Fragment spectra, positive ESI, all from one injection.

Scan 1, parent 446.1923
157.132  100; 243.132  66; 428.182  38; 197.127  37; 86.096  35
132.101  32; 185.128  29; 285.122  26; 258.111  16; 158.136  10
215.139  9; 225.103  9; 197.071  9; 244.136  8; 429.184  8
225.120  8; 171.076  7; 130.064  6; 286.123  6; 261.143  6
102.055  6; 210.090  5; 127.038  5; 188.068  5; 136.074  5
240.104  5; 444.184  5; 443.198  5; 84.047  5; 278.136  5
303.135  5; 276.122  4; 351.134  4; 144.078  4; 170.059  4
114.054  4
Mass differences fit H2O to 428.182. By mass alone: 130.064 C9H8N+, 86.096 C5H12N+. Tentative formulas, best first: C19H32N3O7S+ (score 0.16, explains 93%). It comes off at 225 s.

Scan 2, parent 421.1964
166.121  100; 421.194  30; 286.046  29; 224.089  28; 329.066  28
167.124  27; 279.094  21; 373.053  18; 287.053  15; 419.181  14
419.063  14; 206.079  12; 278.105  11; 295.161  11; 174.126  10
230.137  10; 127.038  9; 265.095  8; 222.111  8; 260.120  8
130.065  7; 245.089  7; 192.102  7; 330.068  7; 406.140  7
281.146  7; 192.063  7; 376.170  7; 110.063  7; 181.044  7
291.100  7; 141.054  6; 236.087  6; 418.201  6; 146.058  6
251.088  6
By mass alone: 174.126 C12H16N+, 130.065 C9H8N+. It comes off at 227 s.

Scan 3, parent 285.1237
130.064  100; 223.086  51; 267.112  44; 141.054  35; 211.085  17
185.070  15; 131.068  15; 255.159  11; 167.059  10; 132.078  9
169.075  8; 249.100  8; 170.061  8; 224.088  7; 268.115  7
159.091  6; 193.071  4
Mass differences fit H2O to 267.112. Ion C16H17N2O3+, likely [M+H]+ of C16H16N2O3; structure open. Likely class: Harmala alkaloids. A better scan would help confirm this. (p = 0.90). It comes off at 230 s.
Ranked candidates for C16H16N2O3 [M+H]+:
0.16 Fusarindole D, O=C(CCC(O)CO)c1nccc2c1[nH]c1ccccc12
0.12 CC(O)C(O)CC(=O)c1nccc2c1[nH]c1ccccc12 (in silico)
0.05 Fusarindole E, O=C(c1nccc2c1[nH]c1ccccc12)C(O)CCCO
0.67 something else

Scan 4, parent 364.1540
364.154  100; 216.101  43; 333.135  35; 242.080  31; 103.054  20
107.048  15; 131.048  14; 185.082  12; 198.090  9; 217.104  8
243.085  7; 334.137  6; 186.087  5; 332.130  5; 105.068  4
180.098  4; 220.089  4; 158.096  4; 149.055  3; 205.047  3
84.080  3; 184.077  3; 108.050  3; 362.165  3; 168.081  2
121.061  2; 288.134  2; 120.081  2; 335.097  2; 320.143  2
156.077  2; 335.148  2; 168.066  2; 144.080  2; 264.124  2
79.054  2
Ion formula probably C22H22NO4+. (p = 0.59). It comes off at 231 s.

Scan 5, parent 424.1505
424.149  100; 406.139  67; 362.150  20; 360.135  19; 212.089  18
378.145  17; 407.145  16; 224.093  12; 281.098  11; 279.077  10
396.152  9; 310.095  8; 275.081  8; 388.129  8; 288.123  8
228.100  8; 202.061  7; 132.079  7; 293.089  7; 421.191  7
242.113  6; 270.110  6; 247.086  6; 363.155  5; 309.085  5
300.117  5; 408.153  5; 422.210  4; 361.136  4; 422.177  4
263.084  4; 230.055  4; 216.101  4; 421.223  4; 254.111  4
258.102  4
Mass differences fit H2O to 406.139, 2 H2O to 388.129, CH2O2 to 378.145, CH2O2 + H2O to 360.135. Tentative formulas, best first: C20H27NO7P+ (score 0.47, explains 96%); C21H27ClNO6+ (score 0.19, explains 91%); C25H23NNaO4+ (score 0.18, explains 88%). It comes off at 233 s.

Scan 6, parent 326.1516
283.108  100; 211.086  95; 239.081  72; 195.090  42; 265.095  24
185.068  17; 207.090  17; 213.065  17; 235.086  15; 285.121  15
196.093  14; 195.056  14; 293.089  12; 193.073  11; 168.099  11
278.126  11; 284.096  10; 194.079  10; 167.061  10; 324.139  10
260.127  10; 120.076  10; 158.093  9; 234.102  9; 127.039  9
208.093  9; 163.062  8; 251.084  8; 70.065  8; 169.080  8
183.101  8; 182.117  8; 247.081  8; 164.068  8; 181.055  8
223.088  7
By mass alone: 70.065 C4H8N+. It comes off at 235 s.

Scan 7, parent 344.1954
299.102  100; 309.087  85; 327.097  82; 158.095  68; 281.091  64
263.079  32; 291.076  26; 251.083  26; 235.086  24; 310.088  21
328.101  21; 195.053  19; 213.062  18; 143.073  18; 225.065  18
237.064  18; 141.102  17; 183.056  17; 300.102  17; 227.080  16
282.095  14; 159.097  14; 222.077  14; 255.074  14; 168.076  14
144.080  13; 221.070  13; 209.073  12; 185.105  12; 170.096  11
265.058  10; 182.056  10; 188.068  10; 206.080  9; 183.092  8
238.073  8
Ion formula C19H26N3O3+; adduct and structure open. A better scan would help confirm this. Much of the strong signal is not assigned to this ion. It comes off at 238 s.

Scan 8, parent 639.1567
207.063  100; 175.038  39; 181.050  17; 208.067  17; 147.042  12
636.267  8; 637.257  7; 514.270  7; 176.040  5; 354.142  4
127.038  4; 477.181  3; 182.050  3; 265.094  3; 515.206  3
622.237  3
Ion C28H31O17+, likely [M+H]+ of C28H30O17; structure open. A better scan would help confirm this. (p = 0.71). It comes off at 239 s.
Ranked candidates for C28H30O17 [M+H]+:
0.09 COc1c(O)cc2oc(-c3ccc(O)c(O)c3)c(OC3OC(COC(=O)CC(C)(O)CC(=O)O)C(O)C(O)C3O)c(=O)c2c1O (in silico)
0.07 COc1c(O)cc(O)c2c(=O)c(OC3OC(COC(=O)CC(C)(O)CC(=O)O)C(O)C(O)C3O)c(-c3ccc(O)c(O)c3)oc12
0.84 something else

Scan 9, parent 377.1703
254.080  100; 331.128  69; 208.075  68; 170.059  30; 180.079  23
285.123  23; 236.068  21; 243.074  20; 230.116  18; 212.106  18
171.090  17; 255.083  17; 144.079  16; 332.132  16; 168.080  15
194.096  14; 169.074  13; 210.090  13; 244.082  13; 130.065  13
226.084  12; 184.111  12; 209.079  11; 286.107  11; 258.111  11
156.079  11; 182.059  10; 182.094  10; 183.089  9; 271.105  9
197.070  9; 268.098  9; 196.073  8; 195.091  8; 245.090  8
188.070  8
Mass differences fit C2H6O to 331.128, C3H9NO2 to 286.107. By mass alone: 156.079 C11H10N+, 144.079 C10H10N+, 130.065 C9H8N+. It comes off at 241 s.

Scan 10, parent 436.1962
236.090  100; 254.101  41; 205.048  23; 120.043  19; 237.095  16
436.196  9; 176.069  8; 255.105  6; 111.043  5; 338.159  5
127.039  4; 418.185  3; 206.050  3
Tentative formulas, best first: C22H30NO8+ (score 0.75, explains 92%). If right, neutral C22H29NO8, [M+H]+. It comes off at 244 s.

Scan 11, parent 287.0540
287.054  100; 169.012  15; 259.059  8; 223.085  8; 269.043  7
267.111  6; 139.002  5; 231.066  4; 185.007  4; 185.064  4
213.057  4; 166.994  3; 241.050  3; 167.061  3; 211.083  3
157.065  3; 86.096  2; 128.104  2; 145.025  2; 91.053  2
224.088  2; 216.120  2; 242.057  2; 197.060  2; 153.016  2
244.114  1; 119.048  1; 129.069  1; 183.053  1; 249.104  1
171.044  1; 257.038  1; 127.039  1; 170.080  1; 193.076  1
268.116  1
Mass differences fit H2O to 269.043, CO to 259.059. By mass alone: 129.069 C10H9+, 127.039 C6H7O3+, 91.053 C7H7+, 86.096 C5H12N+. It comes off at 252 s.

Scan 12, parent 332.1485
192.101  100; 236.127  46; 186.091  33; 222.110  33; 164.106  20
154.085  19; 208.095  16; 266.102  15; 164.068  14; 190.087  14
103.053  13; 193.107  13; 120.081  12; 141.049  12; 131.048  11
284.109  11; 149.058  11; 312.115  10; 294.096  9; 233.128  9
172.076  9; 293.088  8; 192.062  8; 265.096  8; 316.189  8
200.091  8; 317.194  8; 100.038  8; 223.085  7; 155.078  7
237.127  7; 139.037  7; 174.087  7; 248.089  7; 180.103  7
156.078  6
Mass differences fit C6H10O4 to 186.091. Ion C18H22NO5+, likely [M+H]+ of C18H21NO5; structure open. (p = 0.80). It comes off at 252 s.

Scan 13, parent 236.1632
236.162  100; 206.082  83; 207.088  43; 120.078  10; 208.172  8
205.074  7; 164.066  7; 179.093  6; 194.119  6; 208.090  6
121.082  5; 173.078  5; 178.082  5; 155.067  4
Ion formula probably C14H22NO2+. It comes off at 253 s.

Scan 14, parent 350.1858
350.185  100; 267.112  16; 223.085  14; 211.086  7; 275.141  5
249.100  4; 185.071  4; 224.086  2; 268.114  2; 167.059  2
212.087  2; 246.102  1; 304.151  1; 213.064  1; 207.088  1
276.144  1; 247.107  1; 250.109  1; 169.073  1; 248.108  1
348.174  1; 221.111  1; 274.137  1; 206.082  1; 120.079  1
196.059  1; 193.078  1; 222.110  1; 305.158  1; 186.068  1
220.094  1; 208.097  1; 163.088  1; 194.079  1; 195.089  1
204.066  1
Ion formula probably C21H24N3O2+. (p = 0.57). It comes off at 254 s.

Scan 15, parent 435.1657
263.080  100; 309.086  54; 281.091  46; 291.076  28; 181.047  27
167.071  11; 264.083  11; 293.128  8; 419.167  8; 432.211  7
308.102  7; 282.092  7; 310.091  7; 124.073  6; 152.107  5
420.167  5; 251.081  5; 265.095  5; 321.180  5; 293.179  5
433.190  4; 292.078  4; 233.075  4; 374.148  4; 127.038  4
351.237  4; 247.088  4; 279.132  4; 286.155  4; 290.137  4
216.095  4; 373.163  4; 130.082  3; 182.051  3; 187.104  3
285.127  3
By mass alone: 152.107 C9H14NO+. Tentative formulas, best first: C23H23N4O5+ (score 0.13, explains 90%). It comes off at 255 s.

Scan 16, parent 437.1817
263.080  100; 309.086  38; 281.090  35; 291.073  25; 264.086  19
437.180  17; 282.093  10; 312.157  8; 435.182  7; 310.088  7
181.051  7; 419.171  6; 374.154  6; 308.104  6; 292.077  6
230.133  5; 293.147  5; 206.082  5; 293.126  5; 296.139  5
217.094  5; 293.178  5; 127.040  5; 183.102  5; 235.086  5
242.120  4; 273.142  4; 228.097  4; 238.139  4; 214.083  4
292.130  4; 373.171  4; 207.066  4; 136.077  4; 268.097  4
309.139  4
Tentative formulas, best first: C23H25N4O5+ (score 0.30, explains 89%). It comes off at 256 s.

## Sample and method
Source given for the study: food metagenome
MS platform: maXis
Sample: extract: ethanol-water (9:1); setting: liquid; method: C18 reverse phase UHPLC, ESI positive, Bruker maXis impact HD; material: Soy_sauce; food category: food_source_plant
Dataset: GFOP - Food - Beverage - Data set 1
